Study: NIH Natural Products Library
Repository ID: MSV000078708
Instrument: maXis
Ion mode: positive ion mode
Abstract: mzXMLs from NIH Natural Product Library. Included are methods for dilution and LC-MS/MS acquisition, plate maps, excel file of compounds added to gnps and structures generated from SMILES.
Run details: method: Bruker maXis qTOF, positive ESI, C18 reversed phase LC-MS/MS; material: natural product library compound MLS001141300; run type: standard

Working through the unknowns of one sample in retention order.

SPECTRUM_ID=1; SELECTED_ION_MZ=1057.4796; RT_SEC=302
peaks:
121.0858=66 C5H13O3+
132.9921=69
135.0589=72
146.0610=93 C9H8NO+
147.0500=66
147.0669=82
163.1228=82 C10H15N2+
189.0971=84
191.1200=66 C11H15N2O+
192.1286=75
217.0996=150
218.1077=69
235.2857=85
239.7764=72
244.1103=245
245.1136=126
265.1624=64
267.0650=69
291.1528=93
293.1315=108
294.1763=97 C10H24N5O5+
308.1769=234 C19H22N3O+
336.1727=1000
337.1779=400
339.1363=172
339.1790=85
364.1665=485
365.1619=106
389.1850=73
573.2202=72
587.2060=70
595.1896=72
632.1592=84
660.1601=79
921.1874=69
942.7014=69
$$$$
Best ion formula, uncertain: C60H65N8O10+. Another ion of the same compound would help confirm this. Confidence 0.51.

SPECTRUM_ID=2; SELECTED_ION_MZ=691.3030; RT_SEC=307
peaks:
98.9300=58
105.9656=91
130.0589=70
131.0709=88 C6H11O3+
141.0780=57 C5H9N4O+
143.0717=78 C7H11O3+
151.1765=84
159.0629=143
160.0817=89
174.0605=58
174.0914=1000 C11H12NO+
175.0466=84 C4H7N4O4+
175.0941=135
185.0767=99
213.2217=136
230.0727=65 C15H8N3+
257.1057=62
265.9599=68
278.9918=70
301.1359=101 C20H17N2O+
345.1402=227 C25H17N2+
346.0885=78
346.1453=119 C22H20NO3+
346.1774=73
357.1332=230
381.6706=91
384.9398=58
479.9034=70
517.2261=65
518.0638=58
518.2190=422
519.2292=276
526.7980=63
672.0142=67
688.9233=62
691.3104=214 C42H39N6O4+ precursor
$$$$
Best ion formula, uncertain: C42H39N6O4+. Another ion of the same compound would help confirm this. Confidence 0.69.

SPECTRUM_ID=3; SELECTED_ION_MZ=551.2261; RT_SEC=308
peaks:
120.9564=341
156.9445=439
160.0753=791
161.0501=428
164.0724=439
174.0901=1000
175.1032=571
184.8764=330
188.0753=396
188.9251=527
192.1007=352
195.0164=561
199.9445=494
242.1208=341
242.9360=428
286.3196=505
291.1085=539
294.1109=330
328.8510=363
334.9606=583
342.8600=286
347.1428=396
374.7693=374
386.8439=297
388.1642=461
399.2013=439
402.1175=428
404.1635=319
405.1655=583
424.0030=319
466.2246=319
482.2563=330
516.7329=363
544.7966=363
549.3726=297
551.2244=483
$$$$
Best ion formula, uncertain: C30H32N4NaO5+. This scan alone may not settle the call.

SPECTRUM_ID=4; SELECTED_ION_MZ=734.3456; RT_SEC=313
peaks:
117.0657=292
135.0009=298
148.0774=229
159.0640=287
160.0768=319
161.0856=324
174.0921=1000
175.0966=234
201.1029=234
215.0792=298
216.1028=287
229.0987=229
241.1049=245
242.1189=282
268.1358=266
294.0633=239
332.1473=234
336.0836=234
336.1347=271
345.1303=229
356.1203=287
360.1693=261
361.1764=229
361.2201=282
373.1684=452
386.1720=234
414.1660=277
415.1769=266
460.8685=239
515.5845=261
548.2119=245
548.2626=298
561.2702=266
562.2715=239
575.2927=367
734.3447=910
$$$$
Unknown.

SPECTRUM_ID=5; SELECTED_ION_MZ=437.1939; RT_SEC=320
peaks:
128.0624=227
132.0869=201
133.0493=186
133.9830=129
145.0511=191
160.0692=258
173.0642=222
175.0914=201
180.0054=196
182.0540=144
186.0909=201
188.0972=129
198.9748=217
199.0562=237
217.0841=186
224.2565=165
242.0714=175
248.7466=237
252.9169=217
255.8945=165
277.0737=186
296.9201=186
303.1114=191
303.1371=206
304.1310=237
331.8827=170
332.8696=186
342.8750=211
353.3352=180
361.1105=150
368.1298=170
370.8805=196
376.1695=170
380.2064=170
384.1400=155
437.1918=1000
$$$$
Best ion formula, uncertain: C24H30NaO6+. This scan alone may not settle the call.

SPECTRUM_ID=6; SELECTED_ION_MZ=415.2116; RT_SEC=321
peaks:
97.0818=82
103.0542=164 C8H7+
105.9902=82
107.0881=194
111.9651=82
115.0545=77 C9H7+
117.0722=84
119.0401=62
119.0862=1000 C9H11+
120.0912=126
121.0903=73
126.8782=37
133.0714=89
134.8969=71
135.0839=71
136.0818=73
143.0844=69 C11H11+
146.0716=50
159.0761=52
171.0045=89
208.1289=80
220.2538=23
227.0638=44
279.1614=73 C16H23O4+
309.9760=57
319.1357=48 C21H19O3+ (loss of C3H12O3)
340.8913=57
349.8942=57
367.9807=71
413.2852=50
$$$$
C24H31O6+; most likely C24H30O6 as [M+H]+. No structure assigned. Confidence 0.78.

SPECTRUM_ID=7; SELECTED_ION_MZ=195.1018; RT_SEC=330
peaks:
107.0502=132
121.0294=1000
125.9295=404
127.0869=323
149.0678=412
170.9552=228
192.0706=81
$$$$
C11H15O3+; most likely C11H14O3 as [M+H]+. No structure assigned.

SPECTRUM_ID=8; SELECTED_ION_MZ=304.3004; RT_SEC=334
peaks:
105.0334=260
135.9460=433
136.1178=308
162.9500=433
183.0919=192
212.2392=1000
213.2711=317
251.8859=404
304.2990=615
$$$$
Best ion formula, uncertain: C21H38N+. Some main peaks are unassigned, so the spectrum may be mixed.

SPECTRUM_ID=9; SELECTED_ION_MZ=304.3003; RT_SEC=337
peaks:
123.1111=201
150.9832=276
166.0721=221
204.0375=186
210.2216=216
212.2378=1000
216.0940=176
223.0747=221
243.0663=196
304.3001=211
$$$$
Best ion formula, uncertain: C21H38N+. Some main peaks are unassigned, so the spectrum may be mixed.

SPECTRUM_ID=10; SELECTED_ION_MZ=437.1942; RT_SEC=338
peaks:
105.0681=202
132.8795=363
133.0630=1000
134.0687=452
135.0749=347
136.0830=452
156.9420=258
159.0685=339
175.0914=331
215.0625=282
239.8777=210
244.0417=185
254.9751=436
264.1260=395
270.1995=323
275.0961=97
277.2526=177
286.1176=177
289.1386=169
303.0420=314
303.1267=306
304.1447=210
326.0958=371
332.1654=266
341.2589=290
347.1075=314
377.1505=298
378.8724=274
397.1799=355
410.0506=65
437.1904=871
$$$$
Best ion formula, uncertain: C24H30NaO6+. Another ion of the same compound would help confirm this. Some main peaks are unassigned, so the spectrum may be mixed.

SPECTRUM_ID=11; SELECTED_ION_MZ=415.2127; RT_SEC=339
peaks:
95.0481=173 C6H7O+
101.8674=135
102.0423=79
105.0696=240 C8H9+
106.0783=120
113.0586=132 C6H9O2+
118.8772=179
119.0826=279
120.0803=97
133.0655=1000 C9H9O+
133.1756=47
134.0714=352
135.0101=126
135.0749=147
159.0660=100 C7H11O4+
159.1187=167 C12H15+
174.0828=100
216.0940=111
225.0141=129
229.0806=97
249.0228=109
264.9612=29
268.8761=97
270.8312=94
322.8942=114
342.8675=150
352.9124=76
353.0321=85
372.1501=47
386.1749=88
391.1658=76
$$$$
Best ion formula, uncertain: C24H31O6+. This scan alone may not settle the call. Confidence 0.84.
Chance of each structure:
- 0.06 Schizandrin, COc1cc2c(c(OC)c1OC)-c1c(cc(OC)c(OC)c1OC)CC(C)(O)C(C)C2 as [M+H-H2O]+
- 0.04 CCc1ccc(C2OC3COC(c4ccc(CC)cc4)OC3C(C(O)CO)O2)cc1 as [M+H]+
- 0.04 Dimethyldibenzylidene sorbitol, Cc1ccc(C2OC3COC(c4ccc(C)c(C)c4)OC3C(C(O)CO)O2)cc1C as [M+H]+
- 0.86 other

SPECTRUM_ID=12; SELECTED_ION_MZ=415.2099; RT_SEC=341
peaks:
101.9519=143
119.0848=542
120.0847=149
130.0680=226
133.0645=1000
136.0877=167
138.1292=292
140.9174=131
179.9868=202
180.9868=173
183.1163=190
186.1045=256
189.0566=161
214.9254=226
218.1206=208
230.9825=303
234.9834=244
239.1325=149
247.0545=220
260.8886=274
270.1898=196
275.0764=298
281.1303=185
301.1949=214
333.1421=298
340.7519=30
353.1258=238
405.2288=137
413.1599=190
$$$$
Best ion formula, uncertain: C24H31O6+. This scan alone may not settle the call. Some main peaks are unassigned, so the spectrum may be mixed.

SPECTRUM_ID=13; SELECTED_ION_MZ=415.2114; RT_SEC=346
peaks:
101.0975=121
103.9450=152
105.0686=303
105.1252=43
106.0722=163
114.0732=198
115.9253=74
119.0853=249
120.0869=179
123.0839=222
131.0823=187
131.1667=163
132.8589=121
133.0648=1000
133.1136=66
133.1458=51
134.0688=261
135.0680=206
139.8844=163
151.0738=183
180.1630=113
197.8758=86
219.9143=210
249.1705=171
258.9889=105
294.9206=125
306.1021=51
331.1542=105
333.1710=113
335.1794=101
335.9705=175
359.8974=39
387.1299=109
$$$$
Best ion formula, uncertain: C24H31O6+. Some main peaks are unassigned, so the spectrum may be mixed.

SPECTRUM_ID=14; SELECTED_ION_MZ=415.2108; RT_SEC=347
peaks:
99.8687=89
103.8559=118
104.0629=116
105.0726=216
115.9981=75
117.0702=93 C9H9+
119.0880=189
133.0660=1000 C9H9O+
134.0691=195
135.0867=93
161.0227=86 C9H5O3+
161.0580=39
172.8602=86
174.0975=105
247.2487=98
271.8742=102
274.8358=30
301.9832=32
368.1035=70
387.2479=59
$$$$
Best ion formula, uncertain: C24H31O6+. This scan alone may not settle the call. Confidence 0.85.
Chance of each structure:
- 0.06 Schizandrin, COc1cc2c(c(OC)c1OC)-c1c(cc(OC)c(OC)c1OC)CC(C)(O)C(C)C2 as [M+H-H2O]+
- 0.04 CCc1ccc(C2OC3COC(c4ccc(CC)cc4)OC3C(C(O)CO)O2)cc1 as [M+H]+
- 0.04 Dimethyldibenzylidene sorbitol, Cc1ccc(C2OC3COC(c4ccc(C)c(C)c4)OC3C(C(O)CO)O2)cc1C as [M+H]+
- 0.86 other

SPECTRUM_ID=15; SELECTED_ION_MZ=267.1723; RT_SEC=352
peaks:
98.9320=300
98.9841=1000 H4O4P+
116.9990=185
156.9545=220
216.0940=256
$$$$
C12H28O4P+; most likely C12H27O4P as [M+H]+. No structure assigned. Class: Organic phosphoric acids and derivatives. Confidence 0.85.
Chance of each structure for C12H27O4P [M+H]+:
- 0.34 Tributyl phosphate, CCCCOP(=O)(OCCCC)OCCCC
- 0.66 other
